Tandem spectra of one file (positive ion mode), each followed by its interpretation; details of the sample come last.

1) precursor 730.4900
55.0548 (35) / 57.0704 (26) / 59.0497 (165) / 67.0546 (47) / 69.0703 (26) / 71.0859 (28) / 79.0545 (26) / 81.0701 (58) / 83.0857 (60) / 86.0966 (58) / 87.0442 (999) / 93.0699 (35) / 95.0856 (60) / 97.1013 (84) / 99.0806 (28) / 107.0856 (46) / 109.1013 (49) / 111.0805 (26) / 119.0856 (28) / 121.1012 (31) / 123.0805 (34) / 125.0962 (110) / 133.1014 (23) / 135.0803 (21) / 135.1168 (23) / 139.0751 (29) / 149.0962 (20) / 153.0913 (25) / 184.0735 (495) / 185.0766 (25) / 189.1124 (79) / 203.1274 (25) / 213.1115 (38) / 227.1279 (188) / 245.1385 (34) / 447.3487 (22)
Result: Ranked ion formulas (unconfirmed): C42H68NO9+ 0.54. If right, neutral C42H67NO9, [M+H]+. Under C42H68NO9+: peaks explained: 227.1279 C12H19O4+, 189.1124 C9H17O4+, 109.1013 C8H13+, 107.0856 C8H11+, 97.1013 C7H13+, 95.0856 C7H11+, 87.0442 C4H7O2+, 86.0966 C5H12N+, 83.0857 C6H11+, 81.0701 C6H9+, 67.0546 C5H7+, 59.0497 C3H7O+. Retention 5.4 min.

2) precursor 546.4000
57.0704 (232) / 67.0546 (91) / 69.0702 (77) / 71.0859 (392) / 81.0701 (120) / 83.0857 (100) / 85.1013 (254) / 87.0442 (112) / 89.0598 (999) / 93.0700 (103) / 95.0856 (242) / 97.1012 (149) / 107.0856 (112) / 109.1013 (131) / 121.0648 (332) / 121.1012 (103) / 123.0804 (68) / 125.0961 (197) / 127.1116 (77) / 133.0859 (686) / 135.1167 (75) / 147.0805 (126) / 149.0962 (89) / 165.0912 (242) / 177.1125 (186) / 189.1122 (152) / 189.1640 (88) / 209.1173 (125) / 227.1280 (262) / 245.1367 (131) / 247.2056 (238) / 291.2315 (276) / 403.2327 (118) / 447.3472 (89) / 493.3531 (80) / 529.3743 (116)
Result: Tentatively CCCCCCCCCc1ccc(OCCOCCOCCOCCOCCOCCOCCO)cc1 (C29H52O8, [M+NH4]+). (p = 0.51). Retention 5.4 min.
Fragment ions: m/z 529.3743 C29H53O8+ loss of NH3; m/z 493.3531 C29H49O6+ loss of 2 H2O + NH3; m/z 447.3472 C28H47O4+ loss of CH9NO4; m/z 403.2327 C20H35O8+ loss of C9H21N; m/z 291.2315 C19H31O2+; m/z 247.2056 C17H27O+; m/z 227.1280 C12H19O4+; m/z 209.1173 C12H17O3+; m/z 189.1640 C14H21+; m/z 189.1122 C9H17O4+; m/z 165.0912 C10H13O2+; m/z 149.0962 C10H13O+; m/z 147.0805 C10H11O+; m/z 135.1167 C10H15+; m/z 127.1116 C8H15O+; m/z 121.0648 C8H9O+; m/z 109.1013 C8H13+; m/z 107.0856 C8H11+; m/z 97.1012 C7H13+; m/z 95.0856 C7H11+; m/z 93.0700 C7H9+; m/z 87.0442 C4H7O2+; m/z 85.1013 C6H13+; m/z 83.0857 C6H11+; m/z 81.0701 C6H9+; m/z 71.0859 C5H11+; m/z 69.0702 C5H9+; m/z 67.0546 C5H7+; m/z 57.0704 C4H9+
Chance of each structure for C29H52O8 [M+NH4]+: CCCCCCCCCc1ccc(OCCOCCOCCOCCOCCOCCOCCO)cc1 (51%); CCCCCCC(C)(C)c1ccc(OCCOCCOCCOCCOCCOCCOCCO)cc1 (9%); CCC(C)CCC(CC)c1ccc(OCCOCCOCCOCCOCCOCCOCCO)cc1 (4%); not listed (36%)

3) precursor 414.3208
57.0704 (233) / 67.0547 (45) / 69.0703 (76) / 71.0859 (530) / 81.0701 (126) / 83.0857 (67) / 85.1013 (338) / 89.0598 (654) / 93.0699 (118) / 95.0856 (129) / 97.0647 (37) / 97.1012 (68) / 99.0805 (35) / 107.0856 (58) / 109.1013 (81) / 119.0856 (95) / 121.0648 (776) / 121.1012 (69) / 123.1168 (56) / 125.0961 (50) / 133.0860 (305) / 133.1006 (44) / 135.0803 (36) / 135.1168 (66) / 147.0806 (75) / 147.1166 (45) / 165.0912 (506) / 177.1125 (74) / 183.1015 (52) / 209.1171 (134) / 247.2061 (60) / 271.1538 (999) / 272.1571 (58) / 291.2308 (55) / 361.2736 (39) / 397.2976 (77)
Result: [M+NH4]+ of C23H40O5; a weak lead is nonoxynol 4, CCCCCCCCCc1ccc(OCCOCCOCCOCCO)cc1 or something close to it. (p = 0.51). Retention 5.4 min.
Fragment ions: m/z 271.1538 C14H23O5+ loss of C9H21N; m/z 209.1171 C12H17O3+; m/z 183.1015 C10H15O3+; m/z 165.0912 C10H13O2+; m/z 147.1166 C11H15+; m/z 147.0806 C10H11O+; m/z 135.1168 C10H15+; m/z 123.1168 C9H15+; m/z 121.0648 C8H9O+; m/z 119.0856 C9H11+; m/z 109.1013 C8H13+; m/z 107.0856 C8H11+; m/z 97.1012 C7H13+; m/z 95.0856 C7H11+; m/z 93.0699 C7H9+; m/z 85.1013 C6H13+; m/z 83.0857 C6H11+; m/z 81.0701 C6H9+; m/z 71.0859 C5H11+; m/z 69.0703 C5H9+; m/z 67.0547 C5H7+; m/z 57.0704 C4H9+
Chance of each structure for C23H40O5 [M+NH4]+: CCCCCCC(C)(C)c1ccc(OCCOCCOCCOCCO)cc1 (30%); nonoxynol 4, CCCCCCCCCc1ccc(OCCOCCOCCOCCO)cc1 (19%); not listed (51%)

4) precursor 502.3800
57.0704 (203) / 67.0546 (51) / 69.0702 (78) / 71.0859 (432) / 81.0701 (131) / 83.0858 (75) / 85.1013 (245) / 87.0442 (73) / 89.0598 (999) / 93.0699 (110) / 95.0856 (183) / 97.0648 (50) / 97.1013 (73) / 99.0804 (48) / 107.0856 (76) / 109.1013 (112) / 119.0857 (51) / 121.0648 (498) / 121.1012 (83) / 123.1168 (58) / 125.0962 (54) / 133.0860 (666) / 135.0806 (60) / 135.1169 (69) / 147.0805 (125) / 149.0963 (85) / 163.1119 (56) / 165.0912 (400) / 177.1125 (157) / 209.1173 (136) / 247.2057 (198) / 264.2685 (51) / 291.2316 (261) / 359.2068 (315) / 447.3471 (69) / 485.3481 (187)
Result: Low-mass fragments fit 163.1119 C11H15O+, 149.0963 C10H13O+, 135.1169 C10H15+, 135.0806 C9H11O+, 123.1168 C9H15+, 119.0857 C9H11+, 109.1013 C8H13+, 107.0856 C8H11+, 97.1013 C7H13+, 95.0856 C7H11+, 93.0699 C7H9+, 89.0598 C4H9O2+, 87.0442 C4H7O2+, 85.1013 C6H13+, 83.0858 C6H11+, 81.0701 C6H9+, 71.0859 C5H11+, 69.0702 C5H9+, 67.0546 C5H7+, 57.0704 C4H9+. Often a marker: 89.0598 (polyethylene glycol unit); isomers are possible. Retention 5.4 min.

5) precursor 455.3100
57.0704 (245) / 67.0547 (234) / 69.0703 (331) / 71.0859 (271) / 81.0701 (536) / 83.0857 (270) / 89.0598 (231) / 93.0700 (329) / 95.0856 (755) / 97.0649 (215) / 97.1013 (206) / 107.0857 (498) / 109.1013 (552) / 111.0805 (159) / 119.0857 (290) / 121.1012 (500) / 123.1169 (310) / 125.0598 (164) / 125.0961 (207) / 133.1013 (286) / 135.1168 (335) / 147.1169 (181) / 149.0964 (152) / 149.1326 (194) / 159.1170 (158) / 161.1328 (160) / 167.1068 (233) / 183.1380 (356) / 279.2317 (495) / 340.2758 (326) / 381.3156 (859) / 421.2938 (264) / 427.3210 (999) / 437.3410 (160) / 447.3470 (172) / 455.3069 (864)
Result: Low-mass fragments fit 161.1328 C12H17+, 159.1170 C12H15+, 149.1326 C11H17+, 149.0964 C10H13O+, 147.1169 C11H15+, 135.1168 C10H15+, 123.1169 C9H15+, 119.0857 C9H11+, 109.1013 C8H13+, 107.0857 C8H11+, 97.1013 C7H13+, 97.0649 C6H9O+, 95.0856 C7H11+, 93.0700 C7H9+, 89.0598 C4H9O2+, 83.0857 C6H11+, 81.0701 C6H9+, 71.0859 C5H11+, 69.0703 C5H9+, 67.0547 C5H7+, 57.0704 C4H9+. Often a marker: 89.0598 (polyethylene glycol unit); isomers are possible. Retention 5.4 min.

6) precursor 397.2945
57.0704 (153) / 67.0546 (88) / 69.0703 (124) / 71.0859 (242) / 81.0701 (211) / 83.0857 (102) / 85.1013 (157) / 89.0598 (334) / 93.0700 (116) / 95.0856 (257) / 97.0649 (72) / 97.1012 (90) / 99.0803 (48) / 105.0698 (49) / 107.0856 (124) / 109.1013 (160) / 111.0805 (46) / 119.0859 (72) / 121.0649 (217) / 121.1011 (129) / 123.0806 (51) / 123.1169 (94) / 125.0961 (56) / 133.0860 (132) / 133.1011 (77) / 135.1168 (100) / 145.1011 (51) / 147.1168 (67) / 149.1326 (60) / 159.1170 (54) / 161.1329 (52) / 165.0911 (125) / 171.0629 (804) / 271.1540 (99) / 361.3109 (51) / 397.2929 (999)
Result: Ion C23H41O5+, likely [M+H]+ of C23H40O5; structure open. A better scan would help confirm this. (p = 0.93). Retention 5.4 min.
Fragment ions: m/z 397.2929 C23H41O5+ (precursor); m/z 271.1540 C14H23O5+ loss of C9H18; m/z 165.0911 C10H13O2+; m/z 161.1329 C12H17+; m/z 159.1170 C12H15+; m/z 149.1326 C11H17+; m/z 147.1168 C11H15+; m/z 145.1011 C11H13+; m/z 135.1168 C10H15+; m/z 123.1169 C9H15+; m/z 121.0649 C8H9O+; m/z 119.0859 C9H11+; m/z 111.0805 C7H11O+; m/z 109.1013 C8H13+; m/z 107.0856 C8H11+; m/z 105.0698 C8H9+; m/z 99.0803 C6H11O+; m/z 97.1012 C7H13+; m/z 97.0649 C6H9O+; m/z 95.0856 C7H11+; m/z 93.0700 C7H9+; m/z 85.1013 C6H13+; m/z 83.0857 C6H11+; m/z 81.0701 C6H9+; m/z 71.0859 C5H11+; m/z 69.0703 C5H9+; m/z 67.0546 C5H7+; m/z 57.0704 C4H9+
Chance of each structure for C23H40O5 [M+H]+: CCCCCCC(C)(C)c1ccc(OCCOCCOCCOCCO)cc1 (15%); nonoxynol 4, CCCCCCCCCc1ccc(OCCOCCOCCOCCO)cc1 (14%); not listed (71%)

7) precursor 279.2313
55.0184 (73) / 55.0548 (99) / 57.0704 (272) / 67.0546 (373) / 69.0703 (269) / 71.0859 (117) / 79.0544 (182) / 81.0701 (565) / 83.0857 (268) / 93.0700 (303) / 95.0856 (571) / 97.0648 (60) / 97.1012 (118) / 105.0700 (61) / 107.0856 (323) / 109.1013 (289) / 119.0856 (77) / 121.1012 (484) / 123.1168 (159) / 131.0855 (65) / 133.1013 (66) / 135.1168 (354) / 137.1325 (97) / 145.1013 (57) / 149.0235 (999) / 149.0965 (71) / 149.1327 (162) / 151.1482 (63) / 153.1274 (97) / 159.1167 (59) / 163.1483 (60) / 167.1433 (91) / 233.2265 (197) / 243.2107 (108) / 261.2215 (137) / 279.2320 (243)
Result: Composition C18H31O2+; not identified further. May be an in-source fragment. (p = 1.00). Retention 5.4 min.
Fragment ions: m/z 279.2320 C18H31O2+ (precursor); m/z 261.2215 C18H29O+ loss of H2O; m/z 243.2107 C18H27+ loss of 2 H2O; m/z 233.2265 C17H29+ loss of CH2O2; m/z 167.1433 C11H19O+ loss of C7H12O; m/z 163.1483 C12H19+ loss of C6H12O2; m/z 153.1274 C10H17O+ loss of C8H14O; m/z 151.1482 C11H19+ loss of C7H12O2; m/z 149.1327 C11H17+ loss of C7H14O2; m/z 149.0965 C10H13O+ loss of C8H18O; m/z 145.1013 C11H13+ loss of C7H18O2; m/z 137.1325 C10H17+ loss of C8H14O2; m/z 135.1168 C10H15+ loss of C8H16O2; m/z 131.0855 C10H11+ loss of C8H20O2; m/z 123.1168 C9H15+ loss of C9H16O2; m/z 119.0856 C9H11+ loss of C9H20O2; m/z 109.1013 C8H13+ loss of C10H18O2; m/z 107.0856 C8H11+ loss of C10H20O2; m/z 105.0700 C8H9+ loss of C10H22O2; m/z 97.1012 C7H13+ loss of C11H18O2; m/z 97.0648 C6H9O+ loss of C12H22O; m/z 95.0856 C7H11+ loss of C11H20O2; m/z 93.0700 C7H9+ loss of C11H22O2; m/z 83.0857 C6H11+ loss of C12H20O2; m/z 81.0701 C6H9+ loss of C12H22O2; m/z 79.0544 C6H7+; m/z 71.0859 C5H11+; m/z 69.0703 C5H9+; m/z 67.0546 C5H7+; m/z 57.0704 C4H9+; m/z 55.0548 C4H7+; m/z 55.0184 C3H3O+

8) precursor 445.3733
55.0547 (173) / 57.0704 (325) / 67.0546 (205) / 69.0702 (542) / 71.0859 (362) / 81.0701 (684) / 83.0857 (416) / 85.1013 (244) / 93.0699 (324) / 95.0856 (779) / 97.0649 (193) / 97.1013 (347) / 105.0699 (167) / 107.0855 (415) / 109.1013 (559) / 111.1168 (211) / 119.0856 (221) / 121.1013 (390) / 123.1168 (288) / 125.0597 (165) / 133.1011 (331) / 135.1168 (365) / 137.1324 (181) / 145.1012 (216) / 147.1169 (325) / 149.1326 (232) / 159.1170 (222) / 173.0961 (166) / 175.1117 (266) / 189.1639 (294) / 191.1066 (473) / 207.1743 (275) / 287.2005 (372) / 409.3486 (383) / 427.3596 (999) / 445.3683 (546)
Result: Low-mass fragments fit 159.1170 C12H15+, 149.1326 C11H17+, 147.1169 C11H15+, 145.1012 C11H13+, 137.1324 C10H17+, 135.1168 C10H15+, 123.1168 C9H15+, 119.0856 C9H11+, 111.1168 C8H15+, 109.1013 C8H13+, 107.0855 C8H11+, 105.0699 C8H9+, 97.1013 C7H13+, 97.0649 C6H9O+, 95.0856 C7H11+, 93.0699 C7H9+, 85.1013 C6H13+, 83.0857 C6H11+, 81.0701 C6H9+, 71.0859 C5H11+, 69.0702 C5H9+, 67.0546 C5H7+, 57.0704 C4H9+, 55.0547 C4H7+. Retention 5.4 min.

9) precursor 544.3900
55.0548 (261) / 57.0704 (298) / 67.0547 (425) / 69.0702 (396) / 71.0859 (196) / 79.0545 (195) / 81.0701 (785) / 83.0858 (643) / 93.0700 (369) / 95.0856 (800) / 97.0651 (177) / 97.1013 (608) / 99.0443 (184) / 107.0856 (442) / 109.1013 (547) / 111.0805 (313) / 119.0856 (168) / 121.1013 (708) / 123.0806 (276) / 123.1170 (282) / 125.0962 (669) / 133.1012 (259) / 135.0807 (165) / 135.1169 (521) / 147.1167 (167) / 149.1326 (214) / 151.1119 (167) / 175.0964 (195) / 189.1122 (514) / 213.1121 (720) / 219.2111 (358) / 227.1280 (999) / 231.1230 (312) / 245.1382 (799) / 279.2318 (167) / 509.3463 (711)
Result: Low-mass fragments fit 151.1119 C10H15O+, 149.1326 C11H17+, 147.1167 C11H15+, 135.1169 C10H15+, 135.0807 C9H11O+, 123.1170 C9H15+, 119.0856 C9H11+, 111.0805 C7H11O+, 109.1013 C8H13+, 107.0856 C8H11+, 99.0443 C5H7O2+, 97.1013 C7H13+, 97.0651 C6H9O+, 95.0856 C7H11+, 93.0700 C7H9+, 83.0858 C6H11+, 81.0701 C6H9+, 79.0545 C6H7+, 71.0859 C5H11+, 69.0702 C5H9+, 67.0547 C5H7+, 57.0704 C4H9+, 55.0548 C4H7+. Retention 5.4 min.

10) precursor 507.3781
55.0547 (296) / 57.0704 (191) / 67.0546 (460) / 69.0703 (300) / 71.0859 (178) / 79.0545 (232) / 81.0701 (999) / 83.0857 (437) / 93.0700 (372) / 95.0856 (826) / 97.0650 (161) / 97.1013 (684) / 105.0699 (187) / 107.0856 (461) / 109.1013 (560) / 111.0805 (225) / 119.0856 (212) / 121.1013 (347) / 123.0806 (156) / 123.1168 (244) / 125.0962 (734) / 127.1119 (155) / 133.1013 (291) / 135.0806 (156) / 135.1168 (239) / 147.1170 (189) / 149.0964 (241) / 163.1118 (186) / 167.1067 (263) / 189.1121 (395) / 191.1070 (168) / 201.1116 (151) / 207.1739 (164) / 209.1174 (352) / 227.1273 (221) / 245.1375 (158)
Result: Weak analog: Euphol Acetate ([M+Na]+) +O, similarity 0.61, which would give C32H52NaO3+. Ranked ion formulas (unconfirmed): C29H51N2O5+ 0.48; C27H56O6P+ 0.09. Low-mass fragments fit 149.0964 C10H13O+, 147.1170 C11H15+, 135.1168 C10H15+, 135.0806 C9H11O+, 127.1119 C8H15O+, 123.1168 C9H15+, 119.0856 C9H11+, 111.0805 C7H11O+, 109.1013 C8H13+, 107.0856 C8H11+, 105.0699 C8H9+, 97.1013 C7H13+, 97.0650 C6H9O+, 95.0856 C7H11+, 93.0700 C7H9+, 83.0857 C6H11+, 81.0701 C6H9+, 79.0545 C6H7+, 71.0859 C5H11+, 69.0703 C5H9+, 67.0546 C5H7+, 57.0704 C4H9+, 55.0547 C4H7+. Retention 5.4 min.

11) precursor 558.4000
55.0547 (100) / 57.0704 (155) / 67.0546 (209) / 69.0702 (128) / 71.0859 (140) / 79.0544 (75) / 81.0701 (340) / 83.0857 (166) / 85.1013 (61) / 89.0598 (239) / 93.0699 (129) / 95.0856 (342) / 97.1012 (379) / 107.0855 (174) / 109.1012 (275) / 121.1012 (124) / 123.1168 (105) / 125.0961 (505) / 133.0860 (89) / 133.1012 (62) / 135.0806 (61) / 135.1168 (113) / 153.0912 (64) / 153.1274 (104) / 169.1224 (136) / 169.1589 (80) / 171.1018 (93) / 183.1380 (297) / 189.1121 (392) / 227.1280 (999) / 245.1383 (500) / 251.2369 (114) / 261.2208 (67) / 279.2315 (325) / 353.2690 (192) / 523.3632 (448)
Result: Ion formula probably C30H56NO8+. Retention 5.4 min.
Fragment ions: m/z 523.3632 C30H51O7+ loss of H2O + NH3; m/z 353.2690 C21H37O4+; m/z 279.2315 C18H31O2+; m/z 261.2208 C18H29O+; m/z 251.2369 C17H31O+; m/z 245.1383 C12H21O5+; m/z 227.1280 C12H19O4+; m/z 189.1121 C9H17O4+; m/z 183.1380 C11H19O2+; m/z 171.1018 C9H15O3+; m/z 169.1589 C11H21O+; m/z 169.1224 C10H17O2+; m/z 153.1274 C10H17O+; m/z 153.0912 C9H13O2+; m/z 135.1168 C10H15+; m/z 135.0806 C9H11O+; m/z 123.1168 C9H15+; m/z 109.1012 C8H13+; m/z 107.0855 C8H11+; m/z 97.1012 C7H13+; m/z 95.0856 C7H11+; m/z 93.0699 C7H9+; m/z 85.1013 C6H13+; m/z 83.0857 C6H11+; m/z 81.0701 C6H9+; m/z 79.0544 C6H7+; m/z 71.0859 C5H11+; m/z 69.0702 C5H9+; m/z 67.0546 C5H7+; m/z 57.0704 C4H9+; m/z 55.0547 C4H7+

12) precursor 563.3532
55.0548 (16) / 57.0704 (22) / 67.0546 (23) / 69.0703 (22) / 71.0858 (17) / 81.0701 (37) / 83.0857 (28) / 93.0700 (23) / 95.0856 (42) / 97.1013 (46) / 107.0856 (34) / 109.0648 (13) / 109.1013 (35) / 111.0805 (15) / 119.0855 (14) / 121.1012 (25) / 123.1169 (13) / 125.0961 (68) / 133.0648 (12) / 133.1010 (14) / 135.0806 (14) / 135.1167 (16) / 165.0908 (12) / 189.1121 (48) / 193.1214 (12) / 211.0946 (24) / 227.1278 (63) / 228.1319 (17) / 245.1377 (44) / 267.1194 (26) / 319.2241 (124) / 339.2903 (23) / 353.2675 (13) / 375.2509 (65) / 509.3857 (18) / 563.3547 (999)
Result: Ion formula probably C30H52NaO8+. Retention 5.5 min.
Fragment ions: m/z 563.3547 C30H52NaO8+ (precursor); m/z 375.2509 C21H36NaO4+ loss of C9H16O4; m/z 339.2903 C21H39O3+; m/z 319.2241 C18H32NaO3+; m/z 267.1194 C12H20NaO5+; m/z 245.1377 C12H21O5+; m/z 227.1278 C12H19O4+; m/z 211.0946 C9H16NaO4+; m/z 193.1214 C12H17O2+; m/z 189.1121 C9H17O4+; m/z 165.0908 C10H13O2+; m/z 135.1167 C10H15+; m/z 135.0806 C9H11O+; m/z 133.0648 C9H9O+; m/z 123.1169 C9H15+; m/z 119.0855 C9H11+; m/z 111.0805 C7H11O+; m/z 109.1013 C8H13+; m/z 109.0648 C7H9O+; m/z 107.0856 C8H11+; m/z 97.1013 C7H13+; m/z 95.0856 C7H11+; m/z 93.0700 C7H9+; m/z 83.0857 C6H11+; m/z 81.0701 C6H9+; m/z 71.0858 C5H11+; m/z 69.0703 C5H9+; m/z 67.0546 C5H7+; m/z 57.0704 C4H9+; m/z 55.0548 C4H7+

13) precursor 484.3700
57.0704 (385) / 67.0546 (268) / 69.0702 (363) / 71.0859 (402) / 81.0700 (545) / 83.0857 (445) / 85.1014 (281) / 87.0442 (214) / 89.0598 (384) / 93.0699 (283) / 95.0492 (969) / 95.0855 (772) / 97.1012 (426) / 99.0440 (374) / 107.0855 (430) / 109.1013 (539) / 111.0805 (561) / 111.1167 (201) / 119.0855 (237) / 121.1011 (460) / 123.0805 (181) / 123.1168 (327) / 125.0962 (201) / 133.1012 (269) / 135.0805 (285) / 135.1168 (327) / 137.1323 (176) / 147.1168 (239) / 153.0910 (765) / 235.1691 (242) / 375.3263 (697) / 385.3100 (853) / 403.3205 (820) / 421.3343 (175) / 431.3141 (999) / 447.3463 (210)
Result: Low-mass fragments fit 147.1168 C11H15+, 137.1323 C10H17+, 135.1168 C10H15+, 135.0805 C9H11O+, 123.1168 C9H15+, 119.0855 C9H11+, 111.1167 C8H15+, 109.1013 C8H13+, 107.0855 C8H11+, 97.1012 C7H13+, 95.0855 C7H11+, 93.0699 C7H9+, 89.0598 C4H9O2+, 87.0442 C4H7O2+, 85.1014 C6H13+, 83.0857 C6H11+, 81.0700 C6H9+, 71.0859 C5H11+, 69.0702 C5H9+, 67.0546 C5H7+, 57.0704 C4H9+. Often a marker: 89.0598 (polyethylene glycol unit); isomers are possible. Retention 5.5 min.

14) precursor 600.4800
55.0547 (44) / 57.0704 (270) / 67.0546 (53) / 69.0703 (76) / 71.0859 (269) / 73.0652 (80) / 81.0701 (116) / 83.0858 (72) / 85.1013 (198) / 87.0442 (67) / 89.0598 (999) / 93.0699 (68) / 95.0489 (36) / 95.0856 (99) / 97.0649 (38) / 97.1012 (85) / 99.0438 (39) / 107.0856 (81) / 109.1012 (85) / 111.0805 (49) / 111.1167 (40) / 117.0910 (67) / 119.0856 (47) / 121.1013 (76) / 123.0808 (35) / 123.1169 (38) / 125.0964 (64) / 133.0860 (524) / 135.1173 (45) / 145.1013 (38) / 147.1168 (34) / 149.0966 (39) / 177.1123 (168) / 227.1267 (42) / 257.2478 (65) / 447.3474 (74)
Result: Ion formula probably C34H66NO7+. Another ion of the same compound would help confirm this. (p = 0.56). Retention 5.5 min.
Fragment ions: m/z 257.2478 C16H33O2+; m/z 227.1267 C12H19O4+; m/z 135.1173 C10H15+; m/z 119.0856 C9H11+; m/z 117.0910 C6H13O2+; m/z 111.1167 C8H15+; m/z 111.0805 C7H11O+; m/z 109.1012 C8H13+; m/z 107.0856 C8H11+; m/z 97.1012 C7H13+; m/z 95.0856 C7H11+; m/z 93.0699 C7H9+; m/z 87.0442 C4H7O2+; m/z 85.1013 C6H13+; m/z 83.0858 C6H11+; m/z 81.0701 C6H9+; m/z 73.0652 C4H9O+; m/z 71.0859 C5H11+; m/z 69.0703 C5H9+; m/z 67.0546 C5H7+; m/z 57.0704 C4H9+; m/z 55.0547 C4H7+

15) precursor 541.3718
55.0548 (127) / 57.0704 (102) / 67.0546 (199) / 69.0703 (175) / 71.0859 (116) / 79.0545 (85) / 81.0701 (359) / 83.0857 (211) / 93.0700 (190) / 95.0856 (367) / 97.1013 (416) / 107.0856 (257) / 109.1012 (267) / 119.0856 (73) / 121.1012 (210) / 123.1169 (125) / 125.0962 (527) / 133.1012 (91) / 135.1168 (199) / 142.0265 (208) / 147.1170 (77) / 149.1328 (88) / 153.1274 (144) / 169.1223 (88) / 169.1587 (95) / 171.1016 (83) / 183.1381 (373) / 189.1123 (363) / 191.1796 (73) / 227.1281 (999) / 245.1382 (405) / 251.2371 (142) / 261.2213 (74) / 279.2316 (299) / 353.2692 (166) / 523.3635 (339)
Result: Ion formula probably C30H53O8+. (p = 0.56). Retention 5.5 min.
Fragment ions: m/z 523.3635 C30H51O7+ loss of H2O; m/z 353.2692 C21H37O4+ loss of C9H16O4; m/z 279.2316 C18H31O2+; m/z 261.2213 C18H29O+; m/z 251.2371 C17H31O+; m/z 245.1382 C12H21O5+; m/z 227.1281 C12H19O4+; m/z 191.1796 C14H23+; m/z 189.1123 C9H17O4+; m/z 183.1381 C11H19O2+; m/z 171.1016 C9H15O3+; m/z 169.1587 C11H21O+; m/z 169.1223 C10H17O2+; m/z 153.1274 C10H17O+; m/z 149.1328 C11H17+; m/z 147.1170 C11H15+; m/z 142.0265 C6H6O4+•; m/z 135.1168 C10H15+; m/z 123.1169 C9H15+; m/z 119.0856 C9H11+; m/z 109.1012 C8H13+; m/z 107.0856 C8H11+; m/z 97.1013 C7H13+; m/z 95.0856 C7H11+; m/z 93.0700 C7H9+; m/z 83.0857 C6H11+; m/z 81.0701 C6H9+; m/z 79.0545 C6H7+; m/z 71.0859 C5H11+; m/z 69.0703 C5H9+; m/z 67.0546 C5H7+; m/z 57.0704 C4H9+; m/z 55.0548 C4H7+

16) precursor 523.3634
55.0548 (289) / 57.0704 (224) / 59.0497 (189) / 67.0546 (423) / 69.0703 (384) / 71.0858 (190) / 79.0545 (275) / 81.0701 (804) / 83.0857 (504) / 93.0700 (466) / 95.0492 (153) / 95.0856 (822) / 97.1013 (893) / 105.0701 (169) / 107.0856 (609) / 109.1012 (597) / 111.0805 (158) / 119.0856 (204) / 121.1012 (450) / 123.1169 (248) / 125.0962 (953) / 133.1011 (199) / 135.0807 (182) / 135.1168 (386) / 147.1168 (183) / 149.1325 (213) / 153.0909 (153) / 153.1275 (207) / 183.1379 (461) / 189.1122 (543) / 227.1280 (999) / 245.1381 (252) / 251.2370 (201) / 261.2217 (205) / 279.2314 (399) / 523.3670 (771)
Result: Ranked ion formulas (unconfirmed): C30H51O7+ 0.84. Under C30H51O7+: peaks explained: 279.2314 C18H31O2+, 261.2217 C18H29O+, 251.2370 C17H31O+, 245.1381 C12H21O5+, 227.1280 C12H19O4+, 189.1122 C9H17O4+, 183.1379 C11H19O2+, 153.1275 C10H17O+, 153.0909 C9H13O2+, 149.1325 C11H17+, 147.1168 C11H15+, 135.1168 C10H15+, 135.0807 C9H11O+, 123.1169 C9H15+, 119.0856 C9H11+, 111.0805 C7H11O+, 109.1012 C8H13+, 107.0856 C8H11+, 105.0701 C8H9+, 97.1013 C7H13+, 95.0856 C7H11+, 95.0492 C6H7O+, 93.0700 C7H9+, 83.0857 C6H11+, 81.0701 C6H9+, 79.0545 C6H7+, 71.0858 C5H11+, 69.0703 C5H9+, 67.0546 C5H7+, 59.0497 C3H7O+, 57.0704 C4H9+, 55.0548 C4H7+. Retention 5.5 min.

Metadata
Species: Homo sapiens
Instrument: Q Exactive
Study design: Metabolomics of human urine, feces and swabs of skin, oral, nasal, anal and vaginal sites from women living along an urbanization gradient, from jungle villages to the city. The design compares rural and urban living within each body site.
Sample: clinical group: healthy; method: C18 positive ESI, Q Exactive; extract: ethanol-water (9:1); material: anal region
Dataset: Amerindians UrbanizationGradient
Keywords: feces, urine, skin, urban
Accession: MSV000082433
